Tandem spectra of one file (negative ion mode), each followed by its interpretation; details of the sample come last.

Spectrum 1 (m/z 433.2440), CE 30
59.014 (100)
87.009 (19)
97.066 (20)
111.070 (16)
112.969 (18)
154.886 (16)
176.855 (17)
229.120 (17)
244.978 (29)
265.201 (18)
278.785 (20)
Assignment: Best ion formula, uncertain: C21H37O9-. Another ion of the same compound would help confirm this. The spectrum may be mixed. Observed at 601 s.

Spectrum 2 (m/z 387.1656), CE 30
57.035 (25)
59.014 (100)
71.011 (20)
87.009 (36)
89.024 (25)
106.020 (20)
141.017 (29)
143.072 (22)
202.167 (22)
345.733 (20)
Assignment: Composition C18H27O9-; not identified further. This scan alone may not settle the call. The spectrum may be mixed. Observed at 601 s.
Annotated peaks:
  57.035: C3H5O-
  59.014: C2H3O2-
  87.009: C3H3O3-
  89.024: C3H5O3-
  143.072: C7H11O3-

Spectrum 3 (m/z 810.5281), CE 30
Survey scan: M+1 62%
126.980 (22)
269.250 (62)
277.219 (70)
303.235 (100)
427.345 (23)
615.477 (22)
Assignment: Best ion formula, uncertain: C44H77NO10P-. Observed at 604 s.

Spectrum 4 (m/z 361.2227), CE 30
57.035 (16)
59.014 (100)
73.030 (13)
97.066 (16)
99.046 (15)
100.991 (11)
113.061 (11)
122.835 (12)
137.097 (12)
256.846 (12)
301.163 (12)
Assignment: No formula scored well. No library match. The spectrum may be mixed. Observed at 604 s.

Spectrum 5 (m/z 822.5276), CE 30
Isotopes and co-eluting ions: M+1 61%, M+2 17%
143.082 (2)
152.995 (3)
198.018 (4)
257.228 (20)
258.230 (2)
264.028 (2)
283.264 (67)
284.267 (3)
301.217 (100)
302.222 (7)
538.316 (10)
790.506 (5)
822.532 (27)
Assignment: C45H77NO10P-; most likely C45H78NO10P as [M-H]-. No structure assigned. Class: Glycerophospholipids. Observed at 603 s.
Candidates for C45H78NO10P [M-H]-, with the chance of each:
  CCC=CCC=CCC=CCC=CCC=CCCCC(=O)OC(COC(=O)CCCCCCCCCCCCCCCCC)COP(=O)(O)OCCNC(=O)OC (in silico) (0.10)
  none of these (0.90)
Annotated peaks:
  198.018: C4H9NO6P-
  257.228: C19H29-
  283.264: C18H35O2-
  301.217: C20H29O2-
  538.316: C25H49NO9P-
  822.532: precursor

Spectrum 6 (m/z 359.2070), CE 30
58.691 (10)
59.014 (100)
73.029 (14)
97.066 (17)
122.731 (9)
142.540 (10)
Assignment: Composition C18H31O7-; not identified further. The spectrum may be mixed. Observed at 603 s.
Annotated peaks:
  59.014: C2H3O2-
  73.029: C3H5O2-
  97.066: C6H9O-

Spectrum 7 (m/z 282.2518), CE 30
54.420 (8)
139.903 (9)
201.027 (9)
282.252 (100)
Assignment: Best ion formula, uncertain: C18H33O2-. What was isolated is the M+1 isotope of that ion. Observed at 600 s.

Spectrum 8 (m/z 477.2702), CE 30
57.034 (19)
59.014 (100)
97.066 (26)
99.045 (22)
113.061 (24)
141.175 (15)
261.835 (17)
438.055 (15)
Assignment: Best ion formula, uncertain: C23H41O10-. Another ion of the same compound would help confirm this. The spectrum may be mixed. Observed at 603 s.
Annotated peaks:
  57.034: C3H5O-
  59.014: C2H3O2-
  97.066: C6H9O-
  99.045: C5H7O2-
  113.061: C6H9O2-

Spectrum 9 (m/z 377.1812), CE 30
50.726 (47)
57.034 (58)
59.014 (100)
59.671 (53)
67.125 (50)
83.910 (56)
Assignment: Best ion formula, uncertain: C17H29O9-. Much of the strong signal is not assigned to this ion. The spectrum may be mixed. Observed at 601 s.

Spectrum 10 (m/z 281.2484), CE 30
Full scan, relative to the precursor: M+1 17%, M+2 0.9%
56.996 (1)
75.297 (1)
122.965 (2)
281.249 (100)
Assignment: Composition C18H33O2-; not identified further. This scan alone may not settle the call. Observed at 600 s.

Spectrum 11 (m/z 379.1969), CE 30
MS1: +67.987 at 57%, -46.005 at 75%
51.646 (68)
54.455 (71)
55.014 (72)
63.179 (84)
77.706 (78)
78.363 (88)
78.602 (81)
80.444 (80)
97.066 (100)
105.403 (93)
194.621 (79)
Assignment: Composition C17H31O9-; not identified further. This scan alone may not settle the call. Much of the strong signal is not assigned to this ion. Observed at 601 s.

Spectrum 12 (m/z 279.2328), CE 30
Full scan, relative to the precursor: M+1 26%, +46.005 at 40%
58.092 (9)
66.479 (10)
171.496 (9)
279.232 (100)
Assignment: Composition C18H31O2-; not identified further. Possibly formed in the source. Observed at 600 s.

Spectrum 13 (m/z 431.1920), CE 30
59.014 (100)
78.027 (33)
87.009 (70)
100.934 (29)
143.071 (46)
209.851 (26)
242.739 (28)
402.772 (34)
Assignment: Best ion formula, uncertain: C20H31O10-. This scan alone may not settle the call. The spectrum may be mixed. Observed at 601 s.
Annotated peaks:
  59.014: C2H3O2-
  87.009: C3H3O3-
  143.071: C7H11O3-

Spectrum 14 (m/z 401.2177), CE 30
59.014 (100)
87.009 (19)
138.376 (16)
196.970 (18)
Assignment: Composition C20H33O8-; not identified further. The spectrum may be mixed. Observed at 601 s.
Annotated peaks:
  59.014: C2H3O2-
  87.009: C3H3O3-

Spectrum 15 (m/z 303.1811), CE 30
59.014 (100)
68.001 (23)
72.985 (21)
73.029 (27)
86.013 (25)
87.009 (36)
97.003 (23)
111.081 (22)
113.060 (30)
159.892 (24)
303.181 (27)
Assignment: Best ion formula, uncertain: C15H27O6-. The spectrum may be mixed. Observed at 602 s.
Annotated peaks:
  59.014: C2H3O2-
  73.029: C3H5O2-
  87.009: C3H3O3-
  111.081: C7H11O- (C8H16O5 lost)
  113.060: C6H9O2- (C9H18O4 lost)
  303.181: precursor

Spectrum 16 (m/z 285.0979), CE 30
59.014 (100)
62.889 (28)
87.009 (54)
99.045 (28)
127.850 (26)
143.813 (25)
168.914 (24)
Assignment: Best ion formula, uncertain: C13H17O7-. This scan alone may not settle the call. The spectrum may be mixed. Observed at 604 s.
Annotated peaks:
  59.014: C2H3O2-
  87.009: C3H3O3- (C10H14O4 lost)
  99.045: C5H7O2- (C8H10O5 lost)

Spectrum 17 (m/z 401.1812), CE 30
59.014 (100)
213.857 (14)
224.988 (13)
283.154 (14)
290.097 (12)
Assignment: Best ion formula, uncertain: C19H29O9-. The spectrum may be mixed. Observed at 602 s.
Annotated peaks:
  59.014: C2H3O2-
  283.154: C15H23O5- (C4H6O4 lost)

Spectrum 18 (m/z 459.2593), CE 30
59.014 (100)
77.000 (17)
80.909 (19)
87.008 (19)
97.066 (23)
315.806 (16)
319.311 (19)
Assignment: Best ion formula, uncertain: C23H39O9-. This scan alone may not settle the call. The spectrum may be mixed. Observed at 603 s.
Annotated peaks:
  59.014: C2H3O2-
  87.008: C3H3O3-
  97.066: C6H9O-

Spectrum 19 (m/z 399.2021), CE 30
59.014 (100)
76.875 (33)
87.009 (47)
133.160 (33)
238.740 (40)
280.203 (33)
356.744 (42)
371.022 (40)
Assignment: Best ion formula, uncertain: C20H31O8-. This scan alone may not settle the call. Much of the strong signal is not assigned to this ion. The spectrum may be mixed. Observed at 601 s.

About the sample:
Organism or sample type: Caenorhabditis elegans
MS platform: Thermo Orbitrap ID-X Tribrid
Preparation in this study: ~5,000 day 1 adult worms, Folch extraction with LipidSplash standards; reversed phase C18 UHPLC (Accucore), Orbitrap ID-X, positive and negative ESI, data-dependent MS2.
Medium: NGM plates with OP50, 51 mM NaCl
Material: whole worms (day 1 adults)
Time: day 1 adult
Method: negative mode lipidomics, C18
Genotype: osm-8(dr170) mutant
Title: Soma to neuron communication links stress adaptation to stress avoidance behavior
